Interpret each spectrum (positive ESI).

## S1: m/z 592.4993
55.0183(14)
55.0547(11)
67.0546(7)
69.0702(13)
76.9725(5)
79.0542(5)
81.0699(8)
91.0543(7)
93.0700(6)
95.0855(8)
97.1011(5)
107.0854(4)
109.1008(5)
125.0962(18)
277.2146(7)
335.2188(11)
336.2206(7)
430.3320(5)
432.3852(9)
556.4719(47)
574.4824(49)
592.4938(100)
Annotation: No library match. Formula: undetermined. By mass alone: 125.0962 C8H13O+, 109.1008 C8H13+, 107.0854 C8H11+, 97.1011 C7H13+, 95.0855 C7H11+, 93.0700 C7H9+, 91.0543 C7H7+, 81.0699 C6H9+, 79.0542 C6H7+, 69.0702 C5H9+, 67.0546 C5H7+, 55.0547 C4H7+, 55.0183 C3H3O+. It comes off at 9.2 min.

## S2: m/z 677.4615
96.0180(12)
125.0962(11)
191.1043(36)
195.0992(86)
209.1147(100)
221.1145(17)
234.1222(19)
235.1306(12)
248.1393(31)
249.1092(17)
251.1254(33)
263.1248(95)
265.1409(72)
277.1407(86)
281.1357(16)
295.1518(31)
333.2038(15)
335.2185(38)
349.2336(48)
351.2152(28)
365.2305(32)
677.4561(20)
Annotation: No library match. Formula: undetermined. By mass alone: 125.0962 C8H13O+. It comes off at 7.8 min.

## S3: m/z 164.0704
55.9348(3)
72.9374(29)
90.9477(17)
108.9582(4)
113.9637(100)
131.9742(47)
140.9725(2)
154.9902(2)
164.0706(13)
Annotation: Ion formula probably C9H10NO2+. Another ion of the same compound would help confirm this. Some main peaks are unassigned, so the spectrum may be mixed. It comes off at 12.2 min.

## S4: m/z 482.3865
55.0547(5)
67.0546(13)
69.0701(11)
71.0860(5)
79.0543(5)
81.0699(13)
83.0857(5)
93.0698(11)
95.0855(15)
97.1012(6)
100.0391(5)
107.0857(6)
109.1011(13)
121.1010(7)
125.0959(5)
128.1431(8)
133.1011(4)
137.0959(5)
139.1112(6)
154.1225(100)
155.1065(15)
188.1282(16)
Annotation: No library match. Formula: undetermined. By mass alone: 155.1065 C9H15O2+, 154.1225 C9H16NO+, 139.1112 C9H15O+, 137.0959 C9H13O+, 128.1431 C8H18N+, 109.1011 C8H13+, 107.0857 C8H11+, 97.1012 C7H13+, 95.0855 C7H11+, 93.0698 C7H9+, 83.0857 C6H11+, 81.0699 C6H9+, 79.0543 C6H7+, 71.0860 C5H11+, 69.0701 C5H9+, 67.0546 C5H7+. It comes off at 8.8 min.

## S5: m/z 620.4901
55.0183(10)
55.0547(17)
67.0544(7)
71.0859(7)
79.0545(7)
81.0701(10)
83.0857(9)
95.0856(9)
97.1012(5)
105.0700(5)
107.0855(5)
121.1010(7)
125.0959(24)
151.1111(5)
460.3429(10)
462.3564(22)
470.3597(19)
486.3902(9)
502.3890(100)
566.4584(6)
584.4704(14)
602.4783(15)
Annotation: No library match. Formula candidates: C37H66NO6+ 0.78. Top candidate: [M+H]+ of C37H65NO6. Under C37H66NO6+: fragments: 602.4783 C37H64NO5+, 502.3890 C31H52NO4+, 462.3564 C28H48NO4+, 460.3429 C28H46NO4+, 151.1111 C10H15O+, 125.0959 C8H13O+, 107.0855 C8H11+, 105.0700 C8H9+, 97.1012 C7H13+, 95.0856 C7H11+, 83.0857 C6H11+, 81.0701 C6H9+, 79.0545 C6H7+, 71.0859 C5H11+, 67.0544 C5H7+, 55.0547 C4H7+, 55.0183 C3H3O+. Neutral losses: H2O to 602.4783. It comes off at 8.6 min.

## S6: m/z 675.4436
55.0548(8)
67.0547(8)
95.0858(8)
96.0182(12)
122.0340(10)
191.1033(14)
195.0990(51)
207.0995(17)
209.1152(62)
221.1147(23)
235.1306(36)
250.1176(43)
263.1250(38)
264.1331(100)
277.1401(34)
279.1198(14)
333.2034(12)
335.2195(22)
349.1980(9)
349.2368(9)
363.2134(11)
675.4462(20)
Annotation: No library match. Formula candidates: C37H64NaO9+ 0.11. By mass alone: 95.0858 C7H11+, 67.0547 C5H7+. It comes off at 8.1 min.

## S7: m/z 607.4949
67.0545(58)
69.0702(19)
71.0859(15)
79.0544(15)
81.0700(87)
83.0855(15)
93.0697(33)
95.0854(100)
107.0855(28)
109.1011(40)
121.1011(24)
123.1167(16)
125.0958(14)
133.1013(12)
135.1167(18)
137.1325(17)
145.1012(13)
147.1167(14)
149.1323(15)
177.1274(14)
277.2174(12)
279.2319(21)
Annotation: Ion formula probably C37H67O6+. Estimated probability 0.54. It comes off at 8.8 min.
Peak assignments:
279.2319 = C18H31O2+
177.1274 = C12H17O+
149.1323 = C11H17+
147.1167 = C11H15+
145.1012 = C11H13+
137.1325 = C10H17+
125.0958 = C8H13O+
123.1167 = C9H15+
109.1011 = C8H13+
107.0855 = C8H11+
95.0854 = C7H11+
93.0697 = C7H9+
83.0855 = C6H11+
81.0700 = C6H9+
79.0544 = C6H7+
71.0859 = C5H11+
69.0702 = C5H9+
67.0545 = C5H7+

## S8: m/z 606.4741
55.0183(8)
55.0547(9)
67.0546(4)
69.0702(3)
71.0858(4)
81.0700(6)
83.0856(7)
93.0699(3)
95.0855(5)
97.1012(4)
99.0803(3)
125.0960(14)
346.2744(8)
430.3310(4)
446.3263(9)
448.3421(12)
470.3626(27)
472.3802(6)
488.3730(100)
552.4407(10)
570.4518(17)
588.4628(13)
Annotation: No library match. Formula candidates: C36H64NO6+ 0.84. Top candidate: [M+H]+ of C36H63NO6. Under C36H64NO6+: fragments: 588.4628 C36H62NO5+, 570.4518 C36H60NO4+, 552.4407 C36H58NO3+, 488.3730 C30H50NO4+, 448.3421 C27H46NO4+, 446.3263 C27H44NO4+, 346.2744 C22H36NO2+, 125.0960 C8H13O+, 95.0855 C7H11+, 83.0856 C6H11+, 81.0700 C6H9+, 71.0858 C5H11+, 67.0546 C5H7+, 55.0547 C4H7+, 55.0183 C3H3O+. Neutral losses: H2O to 588.4628, 2 H2O to 570.4518. It comes off at 7.7 min.

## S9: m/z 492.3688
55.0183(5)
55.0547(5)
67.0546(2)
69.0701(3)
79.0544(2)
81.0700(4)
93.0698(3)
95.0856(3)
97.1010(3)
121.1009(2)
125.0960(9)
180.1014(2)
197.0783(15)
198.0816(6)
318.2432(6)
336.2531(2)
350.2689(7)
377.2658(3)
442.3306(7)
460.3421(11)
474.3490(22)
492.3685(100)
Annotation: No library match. Formula: undetermined. Neutral losses: CH4O to 460.3421. By mass alone: 125.0960 C8H13O+, 97.1010 C7H13+, 95.0856 C7H11+, 93.0698 C7H9+, 81.0700 C6H9+, 79.0544 C6H7+, 69.0701 C5H9+, 67.0546 C5H7+, 55.0547 C4H7+, 55.0183 C3H3O+. It comes off at 8.4 min.

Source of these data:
Source given for the study: environmental samples
Mass spectrometer: Q Exactive
Sample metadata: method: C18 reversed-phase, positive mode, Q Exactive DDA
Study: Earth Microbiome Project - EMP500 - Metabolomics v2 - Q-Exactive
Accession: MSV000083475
